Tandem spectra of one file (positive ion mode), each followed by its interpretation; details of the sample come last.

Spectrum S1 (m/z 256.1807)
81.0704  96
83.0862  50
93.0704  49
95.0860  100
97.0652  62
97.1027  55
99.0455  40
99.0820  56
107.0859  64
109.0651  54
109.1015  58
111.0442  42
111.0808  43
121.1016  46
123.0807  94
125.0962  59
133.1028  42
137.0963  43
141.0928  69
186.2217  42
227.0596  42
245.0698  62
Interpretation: Low-mass fragments fit 121.1016 C9H13+, 109.1015 C8H13+, 107.0859 C8H11+, 95.0860 C7H11+, 93.0704 C7H9+, 83.0862 C6H11+, 81.0704 C6H9+. RT = 237 s

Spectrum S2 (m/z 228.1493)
81.0340  26
81.0704  36 = C6H9+
83.0860  44 = C6H11+
93.0703  20 = C7H9+
95.0495  14
95.0859  76 = C7H11+
97.1015  25 = C7H13+
99.0444  19
107.0859  17 = C8H11+
109.1014  100 = C8H13+
111.0807  18
119.0856  22 = C9H11+
123.0805  18
125.0962  17
133.1011  20 = C10H13+ loss of C4H5N3
135.0440  14
147.1187  15
175.1480  44
184.1118  24 = C13H14N+ loss of CH4N2
193.1223  42
193.1585  17
211.1332  44
Interpretation: Best ion formula, uncertain: C14H18N3+. Confidence 0.76. RT = 248 s

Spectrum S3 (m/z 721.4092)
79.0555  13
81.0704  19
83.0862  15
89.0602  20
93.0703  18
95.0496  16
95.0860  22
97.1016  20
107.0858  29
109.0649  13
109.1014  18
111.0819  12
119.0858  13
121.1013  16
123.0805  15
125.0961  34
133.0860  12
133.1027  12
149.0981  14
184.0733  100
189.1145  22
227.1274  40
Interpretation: Low-mass fragments fit 133.0860 C6H13O3+, 121.1013 C9H13+, 119.0858 C9H11+, 109.1014 C8H13+, 109.0649 C7H9O+, 107.0858 C8H11+, 97.1016 C7H13+, 95.0860 C7H11+, 95.0496 C6H7O+, 93.0703 C7H9+, 89.0602 C4H9O2+, 83.0862 C6H11+, 81.0704 C6H9+. Possible markers: 89.0602 (polyethylene glycol unit). RT = 285 s

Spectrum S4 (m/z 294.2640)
81.0704  16 = C6H9+
83.0860  11 = C6H11+
85.1017  22 = C6H13+
89.0602  100
93.0703  13 = C7H9+
95.0496  12 = C6H7O+
95.0860  18 = C7H11+
99.0809  10 = C6H11O+
107.0859  13 = C8H11+
109.0650  11 = C7H9O+
109.1015  14 = C8H13+
119.0856  9 = C9H11+
121.1013  11 = C9H13+
125.0961  10
133.0860  26
133.1013  10 = C10H13+
135.1167  9 = C10H15+
137.0596  8
151.0965  73 = C6H15O4+
151.1115  18 = C10H15O+
277.2155  33
277.2383  19 = C15H33O4+ loss of NH3
Interpretation: [M+NH4]+ of C15H32O4; a weak lead is 2-[2-(2-nonoxyethoxy)ethoxy]ethanol, CCCCCCCCCOCCOCCOCCO or something close to it. Confidence 0.50. RT = 306 s.
Chance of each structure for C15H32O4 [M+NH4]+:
2-[2-(2-nonoxyethoxy)ethoxy]ethanol, CCCCCCCCCOCCOCCOCCO: 22%
2-[2-(2-nonan-2-yloxyethoxy)ethoxy]ethanol, CCCCCCCC(C)OCCOCCOCCO: 3%
something else: 75%

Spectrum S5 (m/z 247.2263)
85.1017  46 = C6H13+
86.1051  4
89.0602  100
90.0635  5
107.0706  74 = C4H11O3+
108.0739  4
109.0286  4
124.0870  12
179.1065  10
Interpretation: [M+H]+ of C14H30O3; a weak lead is 2-(2-decoxyethoxy)ethanol, CCCCCCCCCCOCCOCCO or something close to it. Confidence 0.60. RT = 317 s.
Chance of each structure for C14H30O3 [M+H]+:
2-(2-decoxyethoxy)ethanol, CCCCCCCCCCOCCOCCO: 60%
2-[2-(8-methylnonoxy)ethoxy]ethanol, CC(C)CCCCCCCOCCOCCO: 5%
something else: 35%

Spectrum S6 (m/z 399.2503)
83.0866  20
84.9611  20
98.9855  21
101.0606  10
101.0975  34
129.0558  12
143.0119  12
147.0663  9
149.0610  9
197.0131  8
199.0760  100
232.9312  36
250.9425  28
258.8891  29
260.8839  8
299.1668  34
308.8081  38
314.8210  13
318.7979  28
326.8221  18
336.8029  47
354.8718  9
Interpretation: Best ion formula, uncertain: C18H40O7P+. Some main peaks are unassigned, so the spectrum may be mixed. RT = 475 s

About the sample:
Listed for the study as a whole: Homo sapiens, environmental samples
Mass spectrometer: Orbitrap (Q-Exactive)
Preparation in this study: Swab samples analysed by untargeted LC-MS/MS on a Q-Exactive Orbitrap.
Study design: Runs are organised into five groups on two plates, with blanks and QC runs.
Sample metadata: material: swab
